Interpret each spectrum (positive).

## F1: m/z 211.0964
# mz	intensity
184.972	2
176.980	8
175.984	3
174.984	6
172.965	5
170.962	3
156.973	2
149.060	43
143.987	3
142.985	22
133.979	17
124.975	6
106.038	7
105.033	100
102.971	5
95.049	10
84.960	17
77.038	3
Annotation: [M+H]+ of C11H14O4, probably 2-(2-Hydroxyethoxy)ethyl benzoate, O=C(OCCOCCO)c1ccccc1. Likely class: Benzene and substituted derivatives. Estimated probability 0.73. Observed at 0.1 min.
Possible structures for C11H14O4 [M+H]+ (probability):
  0.73 2-(2-Hydroxyethoxy)ethyl benzoate, O=C(OCCOCCO)c1ccccc1
  0.27 none of these
Peaks:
  m/z 149.060 C9H9O2+ (*CCOC(=O)c1ccccc1)
  m/z 105.033 C7H5O+ benzoyl
  m/z 95.049 C6H7O+ (loss of C5H8O3)

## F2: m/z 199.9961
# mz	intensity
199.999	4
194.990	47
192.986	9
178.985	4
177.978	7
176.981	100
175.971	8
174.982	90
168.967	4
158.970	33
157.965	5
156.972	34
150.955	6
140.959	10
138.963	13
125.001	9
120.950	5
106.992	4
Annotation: Reads as inorganic or metal-containing ion. Estimated probability 0.80. Observed at 0.1 min.

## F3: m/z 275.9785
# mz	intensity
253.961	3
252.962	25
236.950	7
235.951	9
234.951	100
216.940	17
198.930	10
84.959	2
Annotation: Reads as inorganic or metal-containing ion. Estimated probability 0.80. Observed at 0.2 min.

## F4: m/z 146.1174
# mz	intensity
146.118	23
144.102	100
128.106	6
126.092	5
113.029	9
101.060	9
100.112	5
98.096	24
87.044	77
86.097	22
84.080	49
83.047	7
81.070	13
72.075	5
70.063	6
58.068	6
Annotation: Composition C7H16NO2+; not identified further. A better scan would help confirm this. Estimated probability 0.97. Observed at 0.3 min.
Peaks:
  m/z 146.118 C7H16NO2+ (precursor)
  m/z 128.106 C7H14NO+ (loss of H2O)
  m/z 101.060 C5H9O2+ (loss of C2H7N)
  m/z 100.112 C6H14N+ (loss of CH2O2)
  m/z 98.096 C6H12N+ (loss of CH4O2)
  m/z 87.044 C4H7O2+ (loss of C3H9N)
  m/z 86.097 C5H12N+ (loss of C2H4O2)
  m/z 84.080 C5H10N+ (loss of C2H6O2)
  m/z 83.047 C5H7O+ (loss of C2H9NO)
  m/z 81.070 C6H9+ (loss of CH7NO2)
  m/z 70.063 C4H8N+ (loss of C3H8O2)

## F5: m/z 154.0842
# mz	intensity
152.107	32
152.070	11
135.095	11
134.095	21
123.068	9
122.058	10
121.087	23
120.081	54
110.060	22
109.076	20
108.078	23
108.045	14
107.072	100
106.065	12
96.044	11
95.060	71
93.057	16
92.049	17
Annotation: Composition C6H13NNaO2+; not identified further. This ion alone may not settle the call. Much of the strong signal is not assigned to this ion. Observed at 0.3 min.

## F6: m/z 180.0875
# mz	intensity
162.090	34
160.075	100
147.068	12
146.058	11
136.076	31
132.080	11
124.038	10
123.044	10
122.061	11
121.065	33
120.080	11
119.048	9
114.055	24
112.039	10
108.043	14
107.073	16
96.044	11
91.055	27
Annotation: Tentative composition C6H14NO5+. A better scan would help confirm this. Much of the strong signal is not assigned to this ion. Observed at 0.3 min.

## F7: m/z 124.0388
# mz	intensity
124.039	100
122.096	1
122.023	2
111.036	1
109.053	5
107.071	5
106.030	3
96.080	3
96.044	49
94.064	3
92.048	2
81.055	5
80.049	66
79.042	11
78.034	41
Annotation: [M+H]+ of C6H5NO2, probably nicotinic acid, O=C(O)c1cccnc1. Likely class: Pyridines and derivatives. Estimated probability 0.88. Observed at 0.3 min.
Possible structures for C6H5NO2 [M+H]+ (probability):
  0.88 nicotinic acid, O=C(O)c1cccnc1
  0.12 none of these
Peaks:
  m/z 124.039 C6H6NO2+ (precursor)
  m/z 106.030 C6H4NO+ (loss of H2O)
  m/z 96.044 C5H6NO+ (loss of CO)
  m/z 80.049 C5H6N+ (loss of CO2)
  m/z 78.034 C5H4N+ (loss of CH2O2)

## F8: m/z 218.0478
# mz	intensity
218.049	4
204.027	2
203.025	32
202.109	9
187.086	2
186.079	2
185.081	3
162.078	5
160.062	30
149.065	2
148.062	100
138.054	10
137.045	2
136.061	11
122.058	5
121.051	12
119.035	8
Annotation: Likely formula C8H11NO4S ([M+H]+, ion C8H12NO4S+). A better scan would help confirm this. Estimated probability 0.92. Observed at 0.4 min.
Possible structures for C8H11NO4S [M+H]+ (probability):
  0.25 4-amino-5-methoxy-2-methylbenzenesulfonic acid, COc1cc(S(=O)(=O)O)c(C)cc1N
  0.07 4-methoxy-3-(methylamino)benzenesulfonic acid, CNc1cc(S(=O)(=O)O)ccc1OC
  0.68 none of these
Peaks:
  m/z 218.049 C8H12NO4S+ (precursor)
  m/z 160.062 C6H10NO4+ (loss of C2H2S)
  m/z 148.062 C5H10NO4+ (loss of C3H2S)
  m/z 138.054 C7H8NO2+ (loss of CH4O2S)
  m/z 136.061 C4H10NO4+ (loss of C4H2S)
  m/z 122.058 C7H8NO+ (loss of CH4O3S)
  m/z 119.035 C4H7O4+ (loss of C4H5NS)

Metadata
Source: Homo sapiens
Acquired on: impact
Material: Urine
Method: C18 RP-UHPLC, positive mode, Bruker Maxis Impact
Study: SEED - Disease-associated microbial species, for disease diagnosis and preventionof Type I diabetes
